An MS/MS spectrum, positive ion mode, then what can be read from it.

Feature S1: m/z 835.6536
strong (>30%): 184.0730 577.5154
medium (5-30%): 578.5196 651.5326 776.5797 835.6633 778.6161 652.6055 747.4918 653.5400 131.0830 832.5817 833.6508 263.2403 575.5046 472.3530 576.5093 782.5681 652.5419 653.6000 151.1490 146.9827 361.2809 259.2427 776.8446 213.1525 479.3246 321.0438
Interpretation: A weak lead: PS O-39:1, C45H88NO9P, [M+NH4]+. Estimated probability 0.58. Elutes at 8.2 min.
Annotated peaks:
- 835.6633 = C45H92N2O9P+ (precursor)
- 776.5797 = C42H83NO9P+ (C3H9N lost)
- 652.6055 = C44H78NO2+
- 651.5326 = C36H76O7P+
- 577.5154 = C32H69N2O6+
- 259.2427 = C19H31+
- 151.1490 = C11H19+
- 131.0830 = C5H11N2O2+

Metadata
Source: Homo sapiens
Instrument: maXis
This injection: extract: ethyl acetate and methanol; clinical group: cystic fibrosis; material: sputum; method: Bruker maXis Impact II, C18 reversed-phase LC-MS/MS
Title: Longitudinal CF Sputum Samples
